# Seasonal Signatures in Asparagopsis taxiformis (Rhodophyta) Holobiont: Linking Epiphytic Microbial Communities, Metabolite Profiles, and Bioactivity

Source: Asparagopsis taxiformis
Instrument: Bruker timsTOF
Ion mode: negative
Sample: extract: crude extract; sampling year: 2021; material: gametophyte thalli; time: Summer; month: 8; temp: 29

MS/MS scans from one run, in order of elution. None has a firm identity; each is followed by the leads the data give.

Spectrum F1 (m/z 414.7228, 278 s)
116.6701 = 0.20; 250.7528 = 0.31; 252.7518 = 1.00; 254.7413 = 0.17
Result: Reads as inorganic or metal-containing ion. A better scan would help confirm this. Estimated probability 0.78.

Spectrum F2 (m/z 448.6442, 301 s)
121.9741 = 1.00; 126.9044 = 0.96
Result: Reads as inorganic or metal-containing ion. A better scan would help confirm this. Estimated probability 0.78.

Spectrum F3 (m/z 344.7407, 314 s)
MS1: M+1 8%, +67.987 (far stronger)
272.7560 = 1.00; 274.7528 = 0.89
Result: Reads as inorganic or metal-containing ion. Estimated probability 0.80.

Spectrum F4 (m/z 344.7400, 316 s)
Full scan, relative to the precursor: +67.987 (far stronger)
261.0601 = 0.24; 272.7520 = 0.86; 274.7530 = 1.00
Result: Reads as inorganic or metal-containing ion. Estimated probability 0.80.

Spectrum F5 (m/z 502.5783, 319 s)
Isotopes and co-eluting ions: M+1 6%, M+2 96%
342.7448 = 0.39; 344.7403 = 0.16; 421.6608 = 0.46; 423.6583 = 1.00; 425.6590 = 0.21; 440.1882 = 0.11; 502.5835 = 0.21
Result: Reads as inorganic or metal-containing ion. Estimated probability 0.80.

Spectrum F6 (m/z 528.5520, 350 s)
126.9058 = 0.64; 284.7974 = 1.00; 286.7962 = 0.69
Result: Reads as inorganic or metal-containing ion. A better scan would help confirm this. Estimated probability 0.78.

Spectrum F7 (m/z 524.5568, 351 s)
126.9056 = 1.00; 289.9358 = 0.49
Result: Reads as inorganic or metal-containing ion. A better scan would help confirm this. Estimated probability 0.78.

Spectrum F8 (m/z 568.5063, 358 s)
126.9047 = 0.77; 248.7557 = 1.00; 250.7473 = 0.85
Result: Reads as inorganic or metal-containing ion. A better scan would help confirm this. Estimated probability 0.78.

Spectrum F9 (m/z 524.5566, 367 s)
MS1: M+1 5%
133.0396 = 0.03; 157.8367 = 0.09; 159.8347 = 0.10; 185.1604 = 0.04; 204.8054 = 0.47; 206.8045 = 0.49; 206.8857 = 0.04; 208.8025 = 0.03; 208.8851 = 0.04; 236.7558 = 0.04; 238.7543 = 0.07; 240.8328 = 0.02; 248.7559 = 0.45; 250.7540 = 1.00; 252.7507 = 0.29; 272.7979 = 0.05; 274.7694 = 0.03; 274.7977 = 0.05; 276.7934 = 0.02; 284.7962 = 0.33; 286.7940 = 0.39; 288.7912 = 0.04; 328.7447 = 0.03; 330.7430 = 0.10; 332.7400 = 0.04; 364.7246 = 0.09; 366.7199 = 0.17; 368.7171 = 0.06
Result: Reads as inorganic or metal-containing ion. Estimated probability 0.80.

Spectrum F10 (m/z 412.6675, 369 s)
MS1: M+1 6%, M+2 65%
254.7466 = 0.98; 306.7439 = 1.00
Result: Reads as inorganic or metal-containing ion. Estimated probability 0.80.

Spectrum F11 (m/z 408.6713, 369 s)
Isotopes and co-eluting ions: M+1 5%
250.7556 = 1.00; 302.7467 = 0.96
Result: Reads as inorganic or metal-containing ion. A better scan would help confirm this. Estimated probability 0.78.

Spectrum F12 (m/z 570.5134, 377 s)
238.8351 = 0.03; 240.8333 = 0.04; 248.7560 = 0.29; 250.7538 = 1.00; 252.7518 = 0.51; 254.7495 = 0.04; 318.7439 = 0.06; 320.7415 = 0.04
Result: Reads as inorganic or metal-containing ion. Estimated probability 0.80.

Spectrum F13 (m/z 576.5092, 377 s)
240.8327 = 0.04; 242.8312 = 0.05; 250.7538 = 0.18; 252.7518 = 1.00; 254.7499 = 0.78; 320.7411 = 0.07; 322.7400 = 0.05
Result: Reads as inorganic or metal-containing ion. Estimated probability 0.80.

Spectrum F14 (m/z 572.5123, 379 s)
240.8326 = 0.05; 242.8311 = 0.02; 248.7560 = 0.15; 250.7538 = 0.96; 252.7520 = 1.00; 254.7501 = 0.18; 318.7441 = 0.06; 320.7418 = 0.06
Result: Reads as inorganic or metal-containing ion. Estimated probability 0.80.

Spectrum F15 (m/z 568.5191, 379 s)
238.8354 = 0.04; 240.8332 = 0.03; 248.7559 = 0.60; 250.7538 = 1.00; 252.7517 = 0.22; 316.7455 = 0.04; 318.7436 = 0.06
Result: Reads as inorganic or metal-containing ion. Estimated probability 0.80.
